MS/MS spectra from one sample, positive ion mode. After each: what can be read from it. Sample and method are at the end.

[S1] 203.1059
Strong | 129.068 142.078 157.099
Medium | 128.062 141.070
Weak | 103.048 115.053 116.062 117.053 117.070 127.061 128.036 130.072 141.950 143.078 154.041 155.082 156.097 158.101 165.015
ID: Best ion formula, uncertain: C13H15O2+. The call may need more than this one scan. Confidence 0.66. Eluted at 192 s.
Assigned peaks: 142.078 C11H10+•; 141.070 C11H9+; 128.062 C10H8+•; 117.070 C9H9+; 115.053 C9H7+

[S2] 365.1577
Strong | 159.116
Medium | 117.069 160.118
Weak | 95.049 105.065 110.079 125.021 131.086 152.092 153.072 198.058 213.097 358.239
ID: By mass alone: 159.116 C12H15+, 131.086 C10H11+, 117.069 C9H9+, 105.065 C3H9N2O2+. Eluted at 193 s.

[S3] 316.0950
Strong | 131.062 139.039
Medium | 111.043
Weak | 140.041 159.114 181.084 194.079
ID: By mass alone: 139.039 C7H7O3+. Tentative formulas, best first: C12H18N3O5S+ (65% of fragment height). Eluted at 198 s.

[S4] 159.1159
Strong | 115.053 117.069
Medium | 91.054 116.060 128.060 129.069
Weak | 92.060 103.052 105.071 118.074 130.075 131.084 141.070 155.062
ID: Precursor loses C3H6 to 117.069, C5H8 to 91.054. By mass alone: 129.069 C10H9+, 117.069 C9H9+, 115.053 C9H7+, 91.054 C7H7+. Eluted at 200 s.

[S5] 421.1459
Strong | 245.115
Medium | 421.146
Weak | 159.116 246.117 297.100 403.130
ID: C19H26NaO9+; most likely C19H26O9 as [M+Na]+. No structure assigned. Confidence 0.77. Eluted at 200 s.
Assigned peaks: 421.146 precursor; 245.115 C13H18NaO3+; 159.116 C12H15+

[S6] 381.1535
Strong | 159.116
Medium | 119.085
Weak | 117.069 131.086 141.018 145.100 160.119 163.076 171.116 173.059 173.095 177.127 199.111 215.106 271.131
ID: C19H25O8+; most likely C19H24O8 as [M+H]+. No structure assigned. Confidence 0.74. Eluted at 204 s.
Assigned peaks: 271.131 C17H19O3+; 215.106 C14H15O2+; 199.111 C14H15O+; 173.095 C12H13O+; 173.059 C11H9O2+; 171.116 C13H15+; 159.116 C12H15+; 141.018 C6H5O4+; 119.085 C9H11+; 117.069 C9H9+

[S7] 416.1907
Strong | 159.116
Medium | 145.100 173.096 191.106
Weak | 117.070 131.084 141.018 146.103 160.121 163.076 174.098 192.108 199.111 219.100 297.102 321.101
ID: C19H30NO9+; most likely C19H26O9 as [M+NH4]+. No structure assigned. This ion alone may not settle the call. Confidence 0.89. Eluted at 205 s.
Assigned peaks: 191.106 C12H15O2+; 173.096 C12H13O+; 159.116 C12H15+; 145.100 C11H13+; 117.070 C9H9+

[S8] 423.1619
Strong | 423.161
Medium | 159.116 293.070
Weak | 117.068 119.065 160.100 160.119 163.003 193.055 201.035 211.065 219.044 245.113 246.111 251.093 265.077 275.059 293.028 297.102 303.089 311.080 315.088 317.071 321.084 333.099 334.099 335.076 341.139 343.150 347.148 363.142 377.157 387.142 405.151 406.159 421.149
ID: Best ion formula, uncertain: C19H28NaO9+. Confidence 0.52. Eluted at 206 s.
Assigned peaks: 423.161 precursor; 405.151 C19H26NaO8+; 377.157 C18H26NaO7+; 347.148 C19H23O6+; 343.150 C18H24NaO5+; 245.113 C13H18NaO3+; 159.116 C12H15+

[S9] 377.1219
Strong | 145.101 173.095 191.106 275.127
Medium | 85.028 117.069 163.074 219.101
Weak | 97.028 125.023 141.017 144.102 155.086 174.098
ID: Best ion formula, uncertain: C19H21O8+. Confidence 0.80. Eluted at 211 s.
Assigned peaks: 275.127 C16H19O4+; 219.101 C13H15O3+; 191.106 C12H15O2+; 173.095 C12H13O+; 163.074 C10H11O2+; 155.086 C12H11+; 145.101 C11H13+; 125.023 C6H5O3+; 117.069 C9H9+; 85.028 C4H5O2+

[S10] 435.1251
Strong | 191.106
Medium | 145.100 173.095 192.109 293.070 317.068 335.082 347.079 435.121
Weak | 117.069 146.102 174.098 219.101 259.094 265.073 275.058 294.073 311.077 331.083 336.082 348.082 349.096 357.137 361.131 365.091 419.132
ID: Precursor loses C6H8O6 to 259.094. By mass alone: 145.100 C11H13+, 117.069 C9H9+. Eluted at 211 s.

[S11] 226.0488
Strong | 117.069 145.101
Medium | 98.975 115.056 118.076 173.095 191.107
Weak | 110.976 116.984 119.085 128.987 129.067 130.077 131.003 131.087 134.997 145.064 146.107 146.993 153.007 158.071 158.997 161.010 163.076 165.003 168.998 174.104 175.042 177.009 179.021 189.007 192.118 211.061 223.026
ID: By mass alone: 117.069 C9H9+. Eluted at 211 s.

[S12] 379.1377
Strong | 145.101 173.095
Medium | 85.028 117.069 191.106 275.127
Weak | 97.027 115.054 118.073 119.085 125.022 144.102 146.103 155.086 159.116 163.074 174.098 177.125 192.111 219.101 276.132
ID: Best ion formula, uncertain: C19H23O8+. Confidence 0.62. Eluted at 212 s.
Assigned peaks: 275.127 C16H19O4+; 219.101 C13H15O3+; 191.106 C12H15O2+; 173.095 C12H13O+; 163.074 C10H11O2+; 159.116 C12H15+; 155.086 C12H11+; 145.101 C11H13+; 119.085 C9H11+; 117.069 C9H9+; 85.028 C4H5O2+

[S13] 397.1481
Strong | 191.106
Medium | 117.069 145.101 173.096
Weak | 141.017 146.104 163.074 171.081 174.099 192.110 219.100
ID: C19H25O9+; most likely C19H24O9 as [M+H]+. No structure assigned. Confidence 0.70. Eluted at 212 s.
Assigned peaks: 219.100 C13H15O3+; 191.106 C12H15O2+; 173.096 C12H13O+; 163.074 C10H11O2+; 145.101 C11H13+; 141.017 C6H5O4+; 117.069 C9H9+

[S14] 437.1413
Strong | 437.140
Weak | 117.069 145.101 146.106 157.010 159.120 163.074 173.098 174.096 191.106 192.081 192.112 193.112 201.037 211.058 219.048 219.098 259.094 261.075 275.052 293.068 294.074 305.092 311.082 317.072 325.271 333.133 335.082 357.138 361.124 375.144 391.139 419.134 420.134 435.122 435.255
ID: Best ion formula, uncertain: C19H26NaO10+. This ion alone may not settle the call. Eluted at 213 s.

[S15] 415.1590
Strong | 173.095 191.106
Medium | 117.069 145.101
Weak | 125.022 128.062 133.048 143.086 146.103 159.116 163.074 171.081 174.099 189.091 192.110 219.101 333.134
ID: Best ion formula, uncertain: C19H27O10+. Confidence 0.77. Eluted at 213 s.
Assigned peaks: 219.101 C13H15O3+; 191.106 C12H15O2+; 189.091 C12H13O2+; 173.095 C12H13O+; 171.081 C12H11O+; 163.074 C10H11O2+; 159.116 C12H15+; 145.101 C11H13+; 133.048 C5H9O4+; 117.069 C9H9+

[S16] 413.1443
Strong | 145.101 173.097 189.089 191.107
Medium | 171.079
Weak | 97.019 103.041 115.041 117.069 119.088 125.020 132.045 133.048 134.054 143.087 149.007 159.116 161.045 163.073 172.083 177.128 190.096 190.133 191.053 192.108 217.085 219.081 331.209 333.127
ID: By mass alone: 159.116 C12H15+, 145.101 C11H13+, 117.069 C9H9+. Eluted at 215 s.

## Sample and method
Sample origin: Homo sapiens
Acquired on: maXis
Sample: material: plasma
Study: S aureus infection biomarkers
Keywords: GNPS, Metabolomics, plasma, human
MassIVE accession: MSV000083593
